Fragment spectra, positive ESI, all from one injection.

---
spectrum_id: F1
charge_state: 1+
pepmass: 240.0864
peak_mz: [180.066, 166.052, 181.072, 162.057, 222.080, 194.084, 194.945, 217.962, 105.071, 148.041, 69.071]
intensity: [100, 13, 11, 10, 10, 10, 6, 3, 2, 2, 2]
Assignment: The ion is C11H14NO5+. This scan alone may not settle the call. Estimated probability 0.97. It comes off at 164 s.
Assigned peaks: 180.066 C9H10NO3+ (loss of C2H4O2)

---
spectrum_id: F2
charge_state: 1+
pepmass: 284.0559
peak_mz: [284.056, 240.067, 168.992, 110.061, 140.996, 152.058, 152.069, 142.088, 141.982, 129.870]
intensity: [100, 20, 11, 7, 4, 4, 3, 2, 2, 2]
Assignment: Tentative composition C10H15NNaO5S+. This ion alone may not settle the call. Estimated probability 0.90. It comes off at 166 s.
Assigned peaks: 284.056 precursor; 240.067 C9H15NNaO3S+ (loss of CO2); 168.992 C5H6NaO3S+; 152.069 C6H11NNaO2+; 110.061 C6H8NO+

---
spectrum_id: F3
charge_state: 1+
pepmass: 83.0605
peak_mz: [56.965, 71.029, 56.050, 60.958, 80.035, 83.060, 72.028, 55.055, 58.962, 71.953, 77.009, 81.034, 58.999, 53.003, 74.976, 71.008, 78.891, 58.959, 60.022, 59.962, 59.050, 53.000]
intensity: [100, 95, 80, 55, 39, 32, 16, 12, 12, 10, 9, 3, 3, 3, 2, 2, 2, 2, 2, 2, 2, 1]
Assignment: Tentative composition C4H7N2+. This spectrum alone may not be enough to confirm it. Much of the strong signal is not assigned to this ion. It comes off at 167 s.

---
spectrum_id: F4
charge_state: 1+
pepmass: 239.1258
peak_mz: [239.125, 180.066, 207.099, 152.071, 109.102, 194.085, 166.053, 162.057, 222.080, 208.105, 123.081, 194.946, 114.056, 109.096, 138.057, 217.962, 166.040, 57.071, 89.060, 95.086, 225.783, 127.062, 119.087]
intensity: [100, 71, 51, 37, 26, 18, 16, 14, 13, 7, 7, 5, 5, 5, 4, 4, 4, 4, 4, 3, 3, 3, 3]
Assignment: The ion is C11H20NaO4+. This scan alone may not settle the call. It comes off at 169 s.

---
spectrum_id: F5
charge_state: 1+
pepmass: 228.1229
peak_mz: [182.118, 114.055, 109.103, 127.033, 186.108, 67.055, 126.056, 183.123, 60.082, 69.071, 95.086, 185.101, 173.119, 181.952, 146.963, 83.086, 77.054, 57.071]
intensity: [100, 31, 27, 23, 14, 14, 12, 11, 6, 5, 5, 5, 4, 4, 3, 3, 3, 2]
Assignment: Tentative composition C11H18NO4+. This ion alone may not settle the call. Estimated probability 0.50. It comes off at 170 s.
Assigned peaks: 182.118 C10H16NO2+ (loss of CH2O2); 95.086 C7H11+; 69.071 C5H9+; 67.055 C5H7+

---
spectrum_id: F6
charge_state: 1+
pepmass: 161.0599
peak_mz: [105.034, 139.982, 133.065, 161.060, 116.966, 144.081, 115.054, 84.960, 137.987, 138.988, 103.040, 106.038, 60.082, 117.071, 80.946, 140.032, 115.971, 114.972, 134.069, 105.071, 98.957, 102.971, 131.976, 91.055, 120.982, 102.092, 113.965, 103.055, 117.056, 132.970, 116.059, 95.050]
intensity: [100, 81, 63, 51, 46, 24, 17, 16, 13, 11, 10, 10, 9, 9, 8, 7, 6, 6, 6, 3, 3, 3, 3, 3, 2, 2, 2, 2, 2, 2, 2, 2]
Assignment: [M+H-H2O]+ of C10H10O3; best candidate, uncertain: 3-Benzoylpropionic acid, O=C(O)CCC(=O)c1ccccc1. It comes off at 170 s.

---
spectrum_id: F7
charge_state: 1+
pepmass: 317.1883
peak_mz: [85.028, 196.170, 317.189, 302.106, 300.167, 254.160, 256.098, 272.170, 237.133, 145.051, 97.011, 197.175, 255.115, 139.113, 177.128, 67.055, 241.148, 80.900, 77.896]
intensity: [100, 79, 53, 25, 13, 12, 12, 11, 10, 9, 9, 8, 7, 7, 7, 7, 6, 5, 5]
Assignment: Fragments with one fitting formula: 85.028 C4H5O2+, 67.055 C5H7+. Formula candidates: C15H29N2O3S+, score 0.25. It comes off at 178 s.

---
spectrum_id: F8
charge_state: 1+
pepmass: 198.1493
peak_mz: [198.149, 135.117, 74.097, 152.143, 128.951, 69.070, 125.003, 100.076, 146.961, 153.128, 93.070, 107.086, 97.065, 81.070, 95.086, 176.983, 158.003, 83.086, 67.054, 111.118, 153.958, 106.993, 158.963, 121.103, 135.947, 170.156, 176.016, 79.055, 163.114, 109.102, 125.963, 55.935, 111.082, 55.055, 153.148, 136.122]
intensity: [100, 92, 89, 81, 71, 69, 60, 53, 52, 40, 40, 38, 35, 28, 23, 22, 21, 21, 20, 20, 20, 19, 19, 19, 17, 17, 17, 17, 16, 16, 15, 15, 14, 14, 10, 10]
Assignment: Tentative composition C11H20NO2+. Estimated probability 0.72. It comes off at 185 s.
Assigned peaks: 198.149 precursor; 153.128 C10H17O+ (loss of CH3NO); 152.143 C10H18N+ (loss of CH2O2); 135.117 C10H15+ (loss of CH5NO2); 111.082 C7H11O+ (loss of C4H9NO); 107.086 C8H11+ (loss of C3H9NO2); 100.076 C5H10NO+ (loss of C6H10O); 97.065 C6H9O+; 95.086 C7H11+; 93.070 C7H9+; 83.086 C6H11+; 81.070 C6H9+; 79.055 C6H7+; 74.097 C4H12N+; 69.070 C5H9+; 67.054 C5H7+; 55.055 C4H7+

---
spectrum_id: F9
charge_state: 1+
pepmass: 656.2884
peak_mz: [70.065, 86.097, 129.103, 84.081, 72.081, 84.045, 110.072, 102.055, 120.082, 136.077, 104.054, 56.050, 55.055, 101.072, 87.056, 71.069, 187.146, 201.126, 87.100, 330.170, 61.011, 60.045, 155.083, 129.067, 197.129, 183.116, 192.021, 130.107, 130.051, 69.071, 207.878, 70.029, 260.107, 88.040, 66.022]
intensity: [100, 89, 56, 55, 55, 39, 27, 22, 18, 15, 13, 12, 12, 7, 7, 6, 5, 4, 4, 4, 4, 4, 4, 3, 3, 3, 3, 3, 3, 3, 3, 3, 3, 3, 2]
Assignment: Fragments with one fitting formula: 102.055 C4H8NO2+, 101.072 C4H9N2O+, 87.056 C3H7N2O+, 86.097 C5H12N+, 84.081 C5H10N+, 84.045 C4H6NO+, 72.081 C4H10N+, 70.065 C4H8N+, 56.050 C3H6N+, 55.055 C4H7+. Often a marker: 86.097 (leucine or isoleucine immonium), 84.081 (lysine or pipecolate immonium), 84.045 (glutamate or glutamine fragment); isomers are possible. It comes off at 186 s.

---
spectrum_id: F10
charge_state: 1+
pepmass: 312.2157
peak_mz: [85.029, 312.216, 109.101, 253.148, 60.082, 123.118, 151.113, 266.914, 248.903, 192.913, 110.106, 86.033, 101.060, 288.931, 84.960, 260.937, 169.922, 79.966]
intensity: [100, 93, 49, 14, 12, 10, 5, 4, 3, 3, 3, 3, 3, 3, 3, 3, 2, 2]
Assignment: Tentative composition C17H30NO4+. Estimated probability 0.63. It comes off at 196 s.
Assigned peaks: 312.216 precursor; 109.101 C8H13+; 85.029 C4H5O2+; 60.082 C3H10N+

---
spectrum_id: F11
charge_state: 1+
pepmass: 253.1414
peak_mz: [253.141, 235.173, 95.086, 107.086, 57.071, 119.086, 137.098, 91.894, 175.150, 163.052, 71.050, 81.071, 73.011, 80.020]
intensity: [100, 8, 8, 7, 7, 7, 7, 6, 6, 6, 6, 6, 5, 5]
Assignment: Tentative composition C12H22NaO4+. This spectrum alone may not be enough to confirm it. It comes off at 197 s.

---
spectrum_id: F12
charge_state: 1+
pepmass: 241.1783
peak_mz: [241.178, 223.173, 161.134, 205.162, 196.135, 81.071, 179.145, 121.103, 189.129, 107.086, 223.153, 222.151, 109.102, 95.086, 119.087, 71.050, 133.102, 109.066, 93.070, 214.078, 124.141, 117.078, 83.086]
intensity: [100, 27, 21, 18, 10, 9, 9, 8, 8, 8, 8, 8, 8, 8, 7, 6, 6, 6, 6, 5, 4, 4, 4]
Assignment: Tentative composition C12H26NaO3+. This scan alone may not settle the call. It comes off at 200 s.

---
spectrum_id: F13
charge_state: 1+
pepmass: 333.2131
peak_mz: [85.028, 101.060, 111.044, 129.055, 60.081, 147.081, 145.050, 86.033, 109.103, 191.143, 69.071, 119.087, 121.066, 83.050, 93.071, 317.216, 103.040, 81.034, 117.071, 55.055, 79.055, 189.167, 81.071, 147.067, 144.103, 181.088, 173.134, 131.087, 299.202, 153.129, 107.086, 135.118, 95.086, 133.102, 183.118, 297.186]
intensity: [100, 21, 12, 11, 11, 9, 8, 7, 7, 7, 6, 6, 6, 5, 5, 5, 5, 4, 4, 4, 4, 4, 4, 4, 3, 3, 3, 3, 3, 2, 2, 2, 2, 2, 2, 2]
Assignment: Fragments with one fitting formula: 93.071 C7H9+, 85.028 C4H5O2+, 83.050 C5H7O+, 69.071 C5H9+, 60.081 C3H10N+. Often a marker: 85.028 (the acylcarnitine marker); isomers are possible. It comes off at 200 s.

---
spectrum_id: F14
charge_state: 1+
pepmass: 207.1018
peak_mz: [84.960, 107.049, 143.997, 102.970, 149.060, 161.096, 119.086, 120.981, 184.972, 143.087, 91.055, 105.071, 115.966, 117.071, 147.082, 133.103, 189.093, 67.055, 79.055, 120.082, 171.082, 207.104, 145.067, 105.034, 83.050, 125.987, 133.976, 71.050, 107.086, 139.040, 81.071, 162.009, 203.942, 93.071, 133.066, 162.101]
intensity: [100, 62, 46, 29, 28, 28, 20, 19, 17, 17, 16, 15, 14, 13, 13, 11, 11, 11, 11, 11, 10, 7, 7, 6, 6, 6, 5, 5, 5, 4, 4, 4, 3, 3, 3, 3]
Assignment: Precursor loses CH2O2 to 161.096, C2H2O3 to 133.103. Fragments with one fitting formula: 119.086 C9H11+, 107.086 C8H11+, 105.071 C8H9+, 91.055 C7H7+, 83.050 C5H7O+, 79.055 C6H7+, 71.050 C4H7O+, 67.055 C5H7+. Often a marker: 91.055 (benzyl or tropylium); isomers are possible. It comes off at 215 s.

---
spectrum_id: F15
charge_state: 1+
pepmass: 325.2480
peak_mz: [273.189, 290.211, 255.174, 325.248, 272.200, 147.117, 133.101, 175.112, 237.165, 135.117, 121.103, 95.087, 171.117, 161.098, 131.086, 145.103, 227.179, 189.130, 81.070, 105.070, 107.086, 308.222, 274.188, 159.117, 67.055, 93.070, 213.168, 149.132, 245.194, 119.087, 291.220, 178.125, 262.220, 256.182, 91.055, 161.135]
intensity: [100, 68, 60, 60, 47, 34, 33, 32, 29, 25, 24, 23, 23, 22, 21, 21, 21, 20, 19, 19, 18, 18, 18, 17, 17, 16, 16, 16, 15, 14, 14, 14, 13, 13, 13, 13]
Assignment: Precursor loses NH3 to 308.222, H2O + NH3 to 290.211. Fragments with one fitting formula: 149.132 C11H17+, 147.117 C11H15+, 135.117 C10H15+, 133.101 C10H13+, 107.086 C8H11+, 105.070 C8H9+, 95.087 C7H11+, 93.070 C7H9+, 91.055 C7H7+, 81.070 C6H9+, 67.055 C5H7+. It comes off at 217 s.

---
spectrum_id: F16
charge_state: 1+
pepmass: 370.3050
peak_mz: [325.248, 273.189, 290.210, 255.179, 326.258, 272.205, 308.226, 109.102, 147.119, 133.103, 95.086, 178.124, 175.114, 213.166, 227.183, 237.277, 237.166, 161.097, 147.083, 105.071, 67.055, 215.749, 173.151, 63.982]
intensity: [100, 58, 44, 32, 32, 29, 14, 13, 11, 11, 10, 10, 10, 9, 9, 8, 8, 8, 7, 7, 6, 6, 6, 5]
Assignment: Precursor loses C2H7N to 325.248. Fragments with one fitting formula: 109.102 C8H13+, 95.086 C7H11+, 67.055 C5H7+. It comes off at 218 s.

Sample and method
Organism or sample type: Mus musculus
Acquired on: Q-Exactive
Preparation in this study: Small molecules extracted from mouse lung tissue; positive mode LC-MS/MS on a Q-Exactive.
Treatment: air control
Method: positive mode LC-MS/MS, Q-Exactive
Medium: high-fat diet
Setting: On counter
Material: lung tissue
Genotype: LDLR knockout
Latitude and longitude as deposited: 32.84 N, 117.26 W
Time: 4 weeks
Project: Mouse Lung Tissue Extract
MassIVE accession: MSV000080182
